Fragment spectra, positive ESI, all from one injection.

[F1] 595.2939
129.1054 <48%>
136.0780 <100%>
157.0989 <97%> "C7H13N2O2+"
158.1012 <15%>
159.0925 <13%> "C10H11N2+"
183.1145 <20%> "C9H15N2O2+"
188.0735 <47%>
189.0754 <14%>
205.0993 <48%>
206.1076 <11%>
207.1143 <44%> "C11H15N2O2+"
208.1156 <15%>
228.1371 <93%>
235.1108 <12%> "C17H15O+"
322.1629 <9%>
363.2067 <21%>
368.1635 <54%>
369.1690 <9%>
Annotation?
Likely formula C30H38N6O7 ([M+H]+, ion C30H39N6O7+). (p = 0.97). Retention time: 4.3 min.

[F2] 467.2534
103.0539 <11%> "C8H7+"
120.0833 <39%>
129.1049 <11%>
166.0851 <43%>
168.1178 <14%>
173.1308 <100%> "C13H17+"
174.1343 <16%>
187.0783 <12%>
201.1253 <28%>
221.1304 <16%>
229.0897 <12%>
229.1623 <18%>
258.1189 <15%>
267.1387 <40%>
277.1160 <12%>
303.1358 <14%>
451.1660 <11%>
465.1803 <12%>
Which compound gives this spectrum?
Likely formula C22H34N4O7 ([M+H]+, ion C22H35N4O7+). This scan alone may not settle the call. (p = 0.70). Retention time: 4.0 min.

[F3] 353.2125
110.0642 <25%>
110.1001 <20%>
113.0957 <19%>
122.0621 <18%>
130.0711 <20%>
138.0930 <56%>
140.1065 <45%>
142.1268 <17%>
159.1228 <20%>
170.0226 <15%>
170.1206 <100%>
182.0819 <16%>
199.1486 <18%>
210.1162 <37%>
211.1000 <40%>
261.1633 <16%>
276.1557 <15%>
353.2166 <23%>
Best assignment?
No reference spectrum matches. No confident formula. Small ions: 138.0930 C8H12NO+. Retention time: 4.6 min.

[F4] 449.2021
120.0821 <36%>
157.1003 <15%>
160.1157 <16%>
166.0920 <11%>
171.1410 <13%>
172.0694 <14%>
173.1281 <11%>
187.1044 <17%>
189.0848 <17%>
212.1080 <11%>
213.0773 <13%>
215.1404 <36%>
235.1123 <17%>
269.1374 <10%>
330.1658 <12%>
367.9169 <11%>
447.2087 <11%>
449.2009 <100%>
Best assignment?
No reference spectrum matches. No confident formula. Losses from the precursor: C6H12O6 to 269.1374. Retention time: 3.3 min.

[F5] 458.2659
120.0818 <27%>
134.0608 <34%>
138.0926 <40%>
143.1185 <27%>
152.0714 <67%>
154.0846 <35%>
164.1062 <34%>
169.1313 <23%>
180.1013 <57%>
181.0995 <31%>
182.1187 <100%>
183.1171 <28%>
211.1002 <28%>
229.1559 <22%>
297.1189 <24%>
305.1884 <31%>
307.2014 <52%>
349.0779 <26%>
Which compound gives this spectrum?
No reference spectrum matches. Candidate ion formulas, none certain: C25H36N3O5+ (87% of fragment height). Retention time: 3.3 min.

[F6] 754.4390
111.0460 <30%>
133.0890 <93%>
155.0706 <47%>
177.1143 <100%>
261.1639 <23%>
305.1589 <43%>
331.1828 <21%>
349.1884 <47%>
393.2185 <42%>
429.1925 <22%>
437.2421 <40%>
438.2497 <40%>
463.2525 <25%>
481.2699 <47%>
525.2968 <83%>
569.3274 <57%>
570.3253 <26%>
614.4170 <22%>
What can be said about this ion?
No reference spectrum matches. Candidate ion formulas, none certain: C41H66NNaO8P+ (100% of fragment height). Retention time: 5.2 min.

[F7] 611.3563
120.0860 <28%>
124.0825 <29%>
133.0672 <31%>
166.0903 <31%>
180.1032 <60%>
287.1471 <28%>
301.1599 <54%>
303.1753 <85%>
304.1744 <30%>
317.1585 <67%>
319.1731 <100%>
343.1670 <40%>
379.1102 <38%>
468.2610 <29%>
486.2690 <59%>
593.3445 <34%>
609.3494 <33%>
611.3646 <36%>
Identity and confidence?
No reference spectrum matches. No confident formula. Losses from the precursor: H2O to 593.3445. Retention time: 5.8 min.

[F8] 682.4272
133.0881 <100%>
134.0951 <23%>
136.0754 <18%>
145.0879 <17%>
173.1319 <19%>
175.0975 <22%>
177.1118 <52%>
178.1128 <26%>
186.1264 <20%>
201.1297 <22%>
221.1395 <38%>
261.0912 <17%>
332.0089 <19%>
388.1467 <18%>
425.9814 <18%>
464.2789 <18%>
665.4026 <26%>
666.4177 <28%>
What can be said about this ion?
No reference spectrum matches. Candidate ion formulas, none certain: C38H61NNaO8+ (87% of fragment height). Losses from the precursor: NH3 to 665.4026. Retention time: 4.1 min.

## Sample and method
Species: Homo sapiens
MS platform: maXis
Study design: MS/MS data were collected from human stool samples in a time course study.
Sample: method: maXis instrument, MS/MS; material: stool
Study: Human Stool Study from Human Stool
